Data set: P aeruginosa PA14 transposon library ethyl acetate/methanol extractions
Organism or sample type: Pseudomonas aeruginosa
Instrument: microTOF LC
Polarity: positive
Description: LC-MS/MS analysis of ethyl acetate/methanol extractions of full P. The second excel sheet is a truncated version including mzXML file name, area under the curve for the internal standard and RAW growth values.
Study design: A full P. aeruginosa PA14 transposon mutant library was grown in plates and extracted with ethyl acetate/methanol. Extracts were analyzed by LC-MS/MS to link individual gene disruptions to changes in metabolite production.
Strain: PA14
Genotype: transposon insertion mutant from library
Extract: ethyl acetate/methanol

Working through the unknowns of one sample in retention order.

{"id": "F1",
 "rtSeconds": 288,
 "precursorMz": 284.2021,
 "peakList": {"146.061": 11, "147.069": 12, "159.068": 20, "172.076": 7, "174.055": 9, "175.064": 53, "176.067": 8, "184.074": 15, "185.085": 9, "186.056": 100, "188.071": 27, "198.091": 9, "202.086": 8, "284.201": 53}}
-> Probably not a sample metabolite as such: calcium adduct ion, CaC13H30N3O+.

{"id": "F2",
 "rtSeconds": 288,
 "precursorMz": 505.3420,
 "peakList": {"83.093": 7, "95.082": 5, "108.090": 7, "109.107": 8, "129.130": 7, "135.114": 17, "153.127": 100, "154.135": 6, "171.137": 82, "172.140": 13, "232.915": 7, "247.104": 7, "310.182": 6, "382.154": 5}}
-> [M+H]+ of C26H48O9; probably Rha-C10-C10, CCCCCCCC(CC(=O)O)OC(=O)CC(CCCCCCC)OC1OC(C)C(O)C(O)C1O or a near isomer. Likely class: Fatty Acyls. A better scan would help confirm this.
Annotated peaks: 171.137 = C10H19O2+; 153.127 = C10H17O+
Possible structures for C26H48O9 [M+H]+ (probability): Rha-C10-C10, CCCCCCCC(CC(=O)O)OC(=O)CC(CCCCCCC)OC1OC(C)C(O)C(O)C1O (0.75); something else (0.25)

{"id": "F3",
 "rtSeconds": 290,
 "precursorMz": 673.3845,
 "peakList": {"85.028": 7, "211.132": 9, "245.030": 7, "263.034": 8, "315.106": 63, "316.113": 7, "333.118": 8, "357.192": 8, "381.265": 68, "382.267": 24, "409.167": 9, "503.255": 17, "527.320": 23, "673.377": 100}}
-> [M+Na]+ of C32H58O13; a weak lead is Rha-Rha-C10-C10, CCCCCCCC(CC(=O)O)OC(=O)CC(CCCCCCC)OC1OC(C)C(O)C(O)C1OC1OC(C)C(O)C(O)C1O or something close to it. Likely class: Fatty Acyls.
Annotated peaks: 673.377 = C32H58NaO13+ precursor; 527.320 = C26H48NaO9+; 245.030 = C9H9O8+; 85.028 = C4H5O2+
Possible structures for C32H58O13 [M+Na]+ (probability): Rha-Rha-C10-C10, CCCCCCCC(CC(=O)O)OC(=O)CC(CCCCCCC)OC1OC(C)C(O)C(O)C1OC1OC(C)C(O)C(O)C1O (0.63); CCCCCCCC(CC(=O)O)OC(=O)CC(CCCCCCC)OC1OC(C)C(O)C(OC2OC(C)C(O)C(O)C2O)C1O (0.06); CCCCCCCC(CC(=O)O)OC(=O)CC(CCCCCCC)OC1(OC2OC(C)C(O)C(O)C2O)COC(C)C(O)C1O (0.05); CCCCCC(C)C(CC(=O)O)OC(=O)CC(OC1OC(C)C(O)C(O)C1OC1OC(C)C(O)C(O)C1O)C(C)CCCCC (0.04); something else (0.22)

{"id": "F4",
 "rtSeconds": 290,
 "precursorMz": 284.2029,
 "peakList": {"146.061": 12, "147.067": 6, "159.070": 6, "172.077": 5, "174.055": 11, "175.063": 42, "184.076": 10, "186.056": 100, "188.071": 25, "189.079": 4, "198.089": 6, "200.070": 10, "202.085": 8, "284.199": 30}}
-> Best ion formula, uncertain: C19H26NO+. A better scan would help confirm this. Some main peaks are unassigned, so the spectrum may be mixed.

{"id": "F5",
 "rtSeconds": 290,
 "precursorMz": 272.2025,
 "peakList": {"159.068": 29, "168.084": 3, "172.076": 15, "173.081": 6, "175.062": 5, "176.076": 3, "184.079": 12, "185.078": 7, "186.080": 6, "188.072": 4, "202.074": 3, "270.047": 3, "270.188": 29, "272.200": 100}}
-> Best ion formula, uncertain: C18H26NO+. A better scan would help confirm this.

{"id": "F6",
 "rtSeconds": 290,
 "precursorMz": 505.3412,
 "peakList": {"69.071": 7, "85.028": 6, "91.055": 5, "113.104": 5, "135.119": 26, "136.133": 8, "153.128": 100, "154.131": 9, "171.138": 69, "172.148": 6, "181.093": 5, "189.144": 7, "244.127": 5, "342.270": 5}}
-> [M+H]+ of C26H48O9; probably Rha-C10-C10, CCCCCCCC(CC(=O)O)OC(=O)CC(CCCCCCC)OC1OC(C)C(O)C(O)C1O or a near isomer. Likely class: Fatty Acyls.
Annotated peaks: 171.138 = C10H19O2+; 153.128 = C10H17O+; 91.055 = C7H7+; 85.028 = C4H5O2+; 69.071 = C5H9+
Possible structures for C26H48O9 [M+H]+ (probability): Rha-C10-C10, CCCCCCCC(CC(=O)O)OC(=O)CC(CCCCCCC)OC1OC(C)C(O)C(O)C1O (0.76); something else (0.24)

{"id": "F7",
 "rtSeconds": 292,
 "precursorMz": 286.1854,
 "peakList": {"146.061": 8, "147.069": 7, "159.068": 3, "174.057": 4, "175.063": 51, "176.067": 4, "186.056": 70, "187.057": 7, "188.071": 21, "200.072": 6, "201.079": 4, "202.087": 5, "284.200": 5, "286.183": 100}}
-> Probably not a sample metabolite as such: calcium adduct ion, CaC15H29NNa+.

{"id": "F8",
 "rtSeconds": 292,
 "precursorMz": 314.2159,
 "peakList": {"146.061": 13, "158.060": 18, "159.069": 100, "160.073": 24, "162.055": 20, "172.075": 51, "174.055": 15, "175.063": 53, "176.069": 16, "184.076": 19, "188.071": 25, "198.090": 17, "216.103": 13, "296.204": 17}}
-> Ion C20H28NO2+, likely [M+H]+ of C20H27NO2; structure open.
Annotated peaks: 296.204 = C20H26NO+ (loss of H2O); 216.103 = C13H14NO2+ (loss of C7H14); 198.090 = C13H12NO+; 188.071 = C11H10NO2+; 184.076 = C12H10NO+; 174.055 = C10H8NO2+; 172.075 = C11H10NO+; 162.055 = C9H8NO2+; 158.060 = C10H8NO+; 146.061 = C9H8NO+

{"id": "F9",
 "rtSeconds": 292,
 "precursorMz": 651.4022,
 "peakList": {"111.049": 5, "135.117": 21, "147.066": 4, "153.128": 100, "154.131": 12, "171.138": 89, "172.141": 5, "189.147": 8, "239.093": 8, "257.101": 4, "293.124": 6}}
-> [M+H]+ of C32H58O13; a weak lead is Rha-Rha-C10-C10, CCCCCCCC(CC(=O)O)OC(=O)CC(CCCCCCC)OC1OC(C)C(O)C(O)C1OC1OC(C)C(O)C(O)C1O or something close to it. Likely class: Fatty Acyls.
Annotated peaks: 293.124 = C12H21O8+; 257.101 = C12H17O6+; 239.093 = C12H15O5+; 189.147 = C10H21O3+; 171.138 = C10H19O2+; 153.128 = C10H17O+; 147.066 = C6H11O4+; 135.117 = C10H15+
Possible structures for C32H58O13 [M+H]+ (probability): Rha-Rha-C10-C10, CCCCCCCC(CC(=O)O)OC(=O)CC(CCCCCCC)OC1OC(C)C(O)C(O)C1OC1OC(C)C(O)C(O)C1O (0.50); CCCCCCCC(CC(=O)O)OC(=O)CC(CCCCCCC)OC1OC(C)C(O)C(OC2OC(C)C(O)C(O)C2O)C1O (0.08); something else (0.42)

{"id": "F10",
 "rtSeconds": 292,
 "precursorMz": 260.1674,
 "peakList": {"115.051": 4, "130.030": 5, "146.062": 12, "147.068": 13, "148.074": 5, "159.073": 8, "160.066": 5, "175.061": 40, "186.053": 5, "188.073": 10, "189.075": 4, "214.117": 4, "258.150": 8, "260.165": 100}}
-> [M+H]+ of C16H21NO2; best candidate, uncertain: 2-heptyl-3-hydroxy-4(1H)-Quinolone, CCCCCCCc1nc2ccccc2c(O)c1O.
Annotated peaks: 260.165 = C16H22NO2+ precursor; 146.062 = C9H8NO+
Possible structures for C16H21NO2 [M+H]+ (probability): 2-heptyl-3-hydroxy-4(1H)-Quinolone, CCCCCCCc1nc2ccccc2c(O)c1O (0.51); something else (0.49)

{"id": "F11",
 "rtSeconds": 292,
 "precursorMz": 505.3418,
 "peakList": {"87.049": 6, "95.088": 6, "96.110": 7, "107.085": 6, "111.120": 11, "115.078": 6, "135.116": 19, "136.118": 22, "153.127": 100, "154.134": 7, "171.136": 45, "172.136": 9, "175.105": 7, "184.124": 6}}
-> [M+H]+ of C26H48O9; a weak lead is Rha-C10-C10, CCCCCCCC(CC(=O)O)OC(=O)CC(CCCCCCC)OC1OC(C)C(O)C(O)C1O or something close to it. A better scan would help confirm this.
Annotated peaks: 171.136 = C10H19O2+; 153.127 = C10H17O+; 135.116 = C10H15+; 107.085 = C8H11+
Possible structures for C26H48O9 [M+H]+ (probability): Rha-C10-C10, CCCCCCCC(CC(=O)O)OC(=O)CC(CCCCCCC)OC1OC(C)C(O)C(O)C1O (0.42); something else (0.58)

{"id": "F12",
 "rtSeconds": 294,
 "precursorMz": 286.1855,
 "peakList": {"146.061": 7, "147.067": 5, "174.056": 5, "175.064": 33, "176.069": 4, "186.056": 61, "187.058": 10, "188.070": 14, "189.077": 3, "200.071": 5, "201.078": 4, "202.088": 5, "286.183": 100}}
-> Probably not a sample metabolite as such: calcium adduct ion, CaC15H29NNa+.

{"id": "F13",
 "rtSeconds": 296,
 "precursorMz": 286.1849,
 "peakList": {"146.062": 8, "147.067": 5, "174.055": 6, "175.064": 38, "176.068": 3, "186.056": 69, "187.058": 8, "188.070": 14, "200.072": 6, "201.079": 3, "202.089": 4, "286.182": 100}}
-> Probably not a sample metabolite as such: calcium adduct ion, CaC15H29NNa+.

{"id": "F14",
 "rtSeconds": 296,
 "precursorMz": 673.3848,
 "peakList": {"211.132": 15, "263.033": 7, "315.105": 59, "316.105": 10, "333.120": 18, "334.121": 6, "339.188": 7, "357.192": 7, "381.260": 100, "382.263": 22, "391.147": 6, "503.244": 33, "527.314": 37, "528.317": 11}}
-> [M+Na]+ of C32H58O13; a weak lead is Rha-Rha-C10-C10, CCCCCCCC(CC(=O)O)OC(=O)CC(CCCCCCC)OC1OC(C)C(O)C(O)C1OC1OC(C)C(O)C(O)C1O or something close to it. Likely class: Fatty Acyls.
Annotated peaks: 527.314 = C26H48NaO9+; 391.147 = C13H27O13+; 333.120 = C14H21O9+
Possible structures for C32H58O13 [M+Na]+ (probability): Rha-Rha-C10-C10, CCCCCCCC(CC(=O)O)OC(=O)CC(CCCCCCC)OC1OC(C)C(O)C(O)C1OC1OC(C)C(O)C(O)C1O (0.63); CCCCCCCC(CC(=O)O)OC(=O)CC(CCCCCCC)OC1OC(C)C(O)C(OC2OC(C)C(O)C(O)C2O)C1O (0.06); CCCCCCCC(CC(=O)O)OC(=O)CC(CCCCCCC)OC1(OC2OC(C)C(O)C(O)C2O)COC(C)C(O)C1O (0.05); CCCCCC(C)C(CC(=O)O)OC(=O)CC(OC1OC(C)C(O)C(O)C1OC1OC(C)C(O)C(O)C1O)C(C)CCCCC (0.04); something else (0.22)

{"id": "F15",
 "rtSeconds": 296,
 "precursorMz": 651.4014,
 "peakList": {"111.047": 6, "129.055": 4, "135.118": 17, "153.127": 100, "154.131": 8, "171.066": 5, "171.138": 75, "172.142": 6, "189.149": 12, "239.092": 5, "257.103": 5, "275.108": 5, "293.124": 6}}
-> [M+H]+ of C32H58O13; a weak lead is Rha-Rha-C10-C10, CCCCCCCC(CC(=O)O)OC(=O)CC(CCCCCCC)OC1OC(C)C(O)C(O)C1OC1OC(C)C(O)C(O)C1O or something close to it. Likely class: Fatty Acyls.
Annotated peaks: 293.124 = C12H21O8+; 275.108 = C19H15O2+; 257.103 = C12H17O6+; 239.092 = C12H15O5+; 189.149 = C10H21O3+; 171.138 = C10H19O2+; 171.066 = C8H11O4+; 153.127 = C10H17O+; 135.118 = C10H15+; 129.055 = C6H9O3+
Possible structures for C32H58O13 [M+H]+ (probability): Rha-Rha-C10-C10, CCCCCCCC(CC(=O)O)OC(=O)CC(CCCCCCC)OC1OC(C)C(O)C(O)C1OC1OC(C)C(O)C(O)C1O (0.50); CCCCCCCC(CC(=O)O)OC(=O)CC(CCCCCCC)OC1OC(C)C(O)C(OC2OC(C)C(O)C(O)C2O)C1O (0.08); something else (0.42)
